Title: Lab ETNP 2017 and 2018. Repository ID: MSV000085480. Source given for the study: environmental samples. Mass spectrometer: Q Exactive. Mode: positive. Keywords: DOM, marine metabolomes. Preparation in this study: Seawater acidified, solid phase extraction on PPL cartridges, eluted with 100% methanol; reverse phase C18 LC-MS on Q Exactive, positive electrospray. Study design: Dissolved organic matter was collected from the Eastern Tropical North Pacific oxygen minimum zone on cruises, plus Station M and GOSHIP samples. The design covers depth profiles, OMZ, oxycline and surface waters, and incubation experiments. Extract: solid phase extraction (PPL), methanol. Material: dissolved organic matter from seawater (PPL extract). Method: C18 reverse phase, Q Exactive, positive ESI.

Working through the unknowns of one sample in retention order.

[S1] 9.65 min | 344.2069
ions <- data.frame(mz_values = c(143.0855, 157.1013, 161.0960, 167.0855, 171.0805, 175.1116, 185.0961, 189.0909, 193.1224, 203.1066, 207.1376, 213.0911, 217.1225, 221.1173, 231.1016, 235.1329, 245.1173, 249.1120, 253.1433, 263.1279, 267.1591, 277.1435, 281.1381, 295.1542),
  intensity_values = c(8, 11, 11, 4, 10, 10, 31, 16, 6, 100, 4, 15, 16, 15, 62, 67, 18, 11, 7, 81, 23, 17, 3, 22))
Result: Ion C17H30NO6+, likely [M+NH4]+ of C17H26O6; structure open. Confidence 0.98.
Peak formulas, by exact mass: 295.1542: C16H23O5+ loss of CH7NO | 277.1435: C16H21O4+ loss of CH9NO2 | 267.1591: C15H23O4+ loss of C2H7NO2 | 263.1279: C15H19O4+ loss of C2H11NO2 | 253.1433: C14H21O4+ loss of C3H9NO2 | 249.1120: C14H17O4+ loss of C3H13NO2 | 245.1173: C15H17O3+ loss of C2H13NO3 | 235.1329: C14H19O3+ | 231.1016: C14H15O3+ | 217.1225: C14H17O2+ | 213.0911: C14H13O2+ | 193.1224: C12H17O2+ | 189.0909: C12H13O2+ | 185.0961: C13H13O+ | 175.1116: C12H15O+ | 171.0805: C12H11O+ | 161.0960: C11H13O+ | 157.1013: C12H13+ | 143.0855: C11H11+

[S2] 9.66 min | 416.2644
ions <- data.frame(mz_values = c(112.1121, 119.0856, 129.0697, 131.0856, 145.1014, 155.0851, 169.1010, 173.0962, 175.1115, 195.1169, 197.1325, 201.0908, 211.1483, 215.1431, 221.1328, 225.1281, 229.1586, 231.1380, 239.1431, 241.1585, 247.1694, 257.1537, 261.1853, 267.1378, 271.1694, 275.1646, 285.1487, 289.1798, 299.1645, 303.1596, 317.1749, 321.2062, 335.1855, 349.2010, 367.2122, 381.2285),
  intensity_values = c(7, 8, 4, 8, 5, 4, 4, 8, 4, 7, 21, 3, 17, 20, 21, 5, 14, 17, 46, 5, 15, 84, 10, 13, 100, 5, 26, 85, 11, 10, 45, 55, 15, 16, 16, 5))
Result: Ion C21H38NO7+, likely [M+NH4]+ of C21H34O7; structure open. Confidence 0.88.
Peak formulas, by exact mass: 367.2122: C20H31O6+ loss of CH7NO | 349.2010: C20H29O5+ loss of CH9NO2 | 335.1855: C19H27O5+ loss of C2H11NO2 | 321.2062: C19H29O4+ loss of C2H9NO3 | 317.1749: C19H25O4+ loss of C2H13NO3 | 303.1596: C18H23O4+ | 299.1645: C19H23O3+ | 289.1798: C18H25O3+ | 285.1487: C18H21O3+ | 271.1694: C18H23O2+ | 225.1281: C16H17O+ | 221.1328: C17H17+ | 215.1431: C15H19O+ | 211.1483: C16H19+ | 197.1325: C15H17+ | 195.1169: C15H15+ | 175.1115: C12H15O+ | 173.0962: C12H13O+ | 169.1010: C13H13+ | 145.1014: C11H13+ | 131.0856: C10H11+ | 119.0856: C9H11+

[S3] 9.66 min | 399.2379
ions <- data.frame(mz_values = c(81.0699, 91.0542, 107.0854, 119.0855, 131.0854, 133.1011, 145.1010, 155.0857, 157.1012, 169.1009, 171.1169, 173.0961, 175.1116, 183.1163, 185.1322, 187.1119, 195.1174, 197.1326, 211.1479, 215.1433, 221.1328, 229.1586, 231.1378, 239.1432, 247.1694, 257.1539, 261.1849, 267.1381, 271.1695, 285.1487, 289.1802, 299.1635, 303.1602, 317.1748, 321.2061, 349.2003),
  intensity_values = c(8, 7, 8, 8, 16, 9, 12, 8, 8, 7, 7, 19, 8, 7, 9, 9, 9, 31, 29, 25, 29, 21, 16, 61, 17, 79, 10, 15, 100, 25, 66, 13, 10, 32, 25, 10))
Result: Ion formula probably C21H35O7+. Confidence 0.56.
Peak formulas, by exact mass: 349.2003: C20H29O5+ loss of CH6O2 | 321.2061: C19H29O4+ loss of C2H6O3 | 317.1748: C19H25O4+ loss of C2H10O3 | 299.1635: C19H23O3+ | 289.1802: C18H25O3+ | 285.1487: C18H21O3+ | 271.1695: C18H23O2+ | 267.1381: C18H19O2+ | 261.1849: C17H25O2+ | 247.1694: C16H23O2+ | 215.1433: C15H19O+ | 211.1479: C16H19+ | 197.1326: C15H17+ | 195.1174: C15H15+ | 187.1119: C13H15O+ | 185.1322: C14H17+ | 183.1163: C14H15+ | 175.1116: C12H15O+ | 173.0961: C12H13O+ | 171.1169: C13H15+ | 169.1009: C13H13+ | 157.1012: C12H13+ | 155.0857: C12H11+ | 145.1010: C11H13+ | 133.1011: C10H13+ | 131.0854: C10H11+ | 119.0855: C9H11+ | 107.0854: C8H11+ | 91.0542: C7H7+ | 81.0699: C6H9+

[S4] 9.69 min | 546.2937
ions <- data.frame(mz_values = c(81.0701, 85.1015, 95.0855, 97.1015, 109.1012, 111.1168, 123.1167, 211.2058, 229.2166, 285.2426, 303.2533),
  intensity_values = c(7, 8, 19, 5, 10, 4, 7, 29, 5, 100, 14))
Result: Tentatively the lipid SQMG 14:0 (C23H44O11S, [M+NH4]+). Confidence 0.66.
Peak formulas, by exact mass: 303.2533: C17H35O4+ | 285.2426: C17H33O3+ | 229.2166: C14H29O2+ | 211.2058: C14H27O+ | 123.1167: C9H15+ | 109.1012: C8H13+ | 97.1015: C7H13+ | 95.0855: C7H11+ | 85.1015: C6H13+ | 81.0701: C6H9+

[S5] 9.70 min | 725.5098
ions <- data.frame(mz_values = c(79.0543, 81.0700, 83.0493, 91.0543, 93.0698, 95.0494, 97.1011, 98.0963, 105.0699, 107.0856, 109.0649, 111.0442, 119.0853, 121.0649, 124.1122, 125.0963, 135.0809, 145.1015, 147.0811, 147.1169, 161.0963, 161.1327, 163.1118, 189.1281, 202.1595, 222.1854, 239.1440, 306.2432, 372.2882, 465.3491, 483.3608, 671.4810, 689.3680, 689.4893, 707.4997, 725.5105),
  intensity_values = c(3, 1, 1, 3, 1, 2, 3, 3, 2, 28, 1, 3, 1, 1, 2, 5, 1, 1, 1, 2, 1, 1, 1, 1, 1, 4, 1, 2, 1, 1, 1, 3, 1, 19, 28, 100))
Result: Ion C43H69N2O7+, likely [M+H]+ of C43H68N2O7; structure open. Confidence 0.85.
Peak formulas, by exact mass: 725.5105: C43H69N2O7+ (precursor) | 707.4997: C43H67N2O6+ loss of H2O | 689.4893: C43H65N2O5+ loss of 2 H2O | 465.3491: C30H45N2O2+ | 306.2432: C19H32NO2+ | 222.1854: C14H24NO+ | 161.1327: C12H17+ | 147.1169: C11H15+ | 147.0811: C10H11O+ | 125.0963: C8H13O+ | 124.1122: C8H14N+ | 121.0649: C8H9O+ | 111.0442: C6H7O2+ | 107.0856: C8H11+ | 105.0699: C8H9+ | 98.0963: C6H12N+ | 97.1011: C7H13+ | 95.0494: C6H7O+ | 93.0698: C7H9+ | 91.0543: C7H7+ | 83.0493: C5H7O+ | 79.0543: C6H7+

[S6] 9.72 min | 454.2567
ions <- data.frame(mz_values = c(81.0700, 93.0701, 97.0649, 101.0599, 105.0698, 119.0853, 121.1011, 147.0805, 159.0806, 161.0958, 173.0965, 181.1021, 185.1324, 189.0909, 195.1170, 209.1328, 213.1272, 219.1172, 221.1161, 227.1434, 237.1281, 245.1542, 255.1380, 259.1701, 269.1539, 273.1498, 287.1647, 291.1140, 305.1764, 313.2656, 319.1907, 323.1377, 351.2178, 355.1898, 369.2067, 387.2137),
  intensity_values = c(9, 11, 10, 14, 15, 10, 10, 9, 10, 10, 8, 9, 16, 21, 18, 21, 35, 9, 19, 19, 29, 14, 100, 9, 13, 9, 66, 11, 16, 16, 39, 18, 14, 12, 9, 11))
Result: Ion formula probably C25H37NNaO5+. This ion alone may not settle the call. Confidence 0.62.
Peak formulas, by exact mass: 387.2137: C21H32NaO5+ loss of C4H5N | 369.2067: C23H29O4+ loss of C2H8NNaO | 355.1898: C22H27O4+ loss of C3H10NNaO | 351.2178: C21H30NNaO2+• | 319.1907: C19H27O4+ | 287.1647: C18H23O3+ | 269.1539: C18H21O2+ | 259.1701: C17H23O2+ | 255.1380: C17H19O2+ | 245.1542: C16H21O2+ | 237.1281: C17H17O+ | 227.1434: C16H19O+ | 219.1172: C17H15+ | 213.1272: C15H17O+ | 209.1328: C16H17+ | 195.1170: C15H15+ | 189.0909: C12H13O2+ | 185.1324: C14H17+ | 181.1021: C14H13+ | 173.0965: C12H13O+ | 161.0958: C11H13O+ | 159.0806: C11H11O+ | 147.0805: C10H11O+ | 121.1011: C9H13+ | 119.0853: C9H11+ | 105.0698: C8H9+ | 101.0599: C5H9O2+ | 97.0649: C6H9O+ | 93.0701: C7H9+ | 81.0700: C6H9+

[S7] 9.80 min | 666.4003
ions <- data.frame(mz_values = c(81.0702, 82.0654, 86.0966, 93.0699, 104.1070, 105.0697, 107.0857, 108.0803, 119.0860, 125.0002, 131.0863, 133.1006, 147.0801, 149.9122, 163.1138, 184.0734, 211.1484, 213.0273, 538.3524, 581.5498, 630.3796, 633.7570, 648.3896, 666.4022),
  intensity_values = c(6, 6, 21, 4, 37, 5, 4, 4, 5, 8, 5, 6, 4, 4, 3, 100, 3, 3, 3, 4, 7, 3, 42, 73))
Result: Neutral losses: H2O to 648.3896. Fragments with one fitting formula: 105.0697 C8H9+, 104.1070 C5H14NO+, 86.0966 C5H12N+, 82.0654 C5H8N+, 81.0702 C6H9+. Commonly read as 104.1070 (choline), though other structures fit.

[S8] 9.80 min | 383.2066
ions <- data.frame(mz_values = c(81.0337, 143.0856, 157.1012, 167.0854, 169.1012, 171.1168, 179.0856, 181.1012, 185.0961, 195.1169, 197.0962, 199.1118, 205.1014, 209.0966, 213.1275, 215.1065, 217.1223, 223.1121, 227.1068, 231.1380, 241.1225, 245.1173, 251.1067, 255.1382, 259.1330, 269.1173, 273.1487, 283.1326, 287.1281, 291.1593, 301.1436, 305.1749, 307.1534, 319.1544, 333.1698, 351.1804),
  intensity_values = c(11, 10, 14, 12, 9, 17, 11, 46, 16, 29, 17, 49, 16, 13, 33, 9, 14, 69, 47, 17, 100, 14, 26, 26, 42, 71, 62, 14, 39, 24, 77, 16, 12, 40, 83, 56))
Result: Ion formula probably C20H31O7+. Confidence 0.63.
Peak formulas, by exact mass: 351.1804: C19H27O6+ loss of CH4O | 333.1698: C19H25O5+ loss of CH6O2 | 319.1544: C18H23O5+ loss of C2H8O2 | 307.1534: C17H23O5+ loss of C3H8O2 | 305.1749: C18H25O4+ loss of C2H6O3 | 301.1436: C18H21O4+ loss of C2H10O3 | 291.1593: C17H23O4+ loss of C3H8O3 | 287.1281: C17H19O4+ loss of C3H12O3 | 283.1326: C18H19O3+ | 273.1487: C17H21O3+ | 269.1173: C17H17O3+ | 255.1382: C17H19O2+ | 251.1067: C17H15O2+ | 231.1380: C15H19O2+ | 217.1223: C14H17O2+ | 209.0966: C15H13O+ | 205.1014: C16H13+ | 199.1118: C14H15O+ | 197.0962: C14H13O+ | 195.1169: C15H15+ | 185.0961: C13H13O+ | 181.1012: C14H13+ | 179.0856: C14H11+ | 171.1168: C13H15+ | 169.1012: C13H13+ | 167.0854: C13H11+ | 157.1012: C12H13+ | 143.0856: C11H11+ | 81.0337: C5H5O+
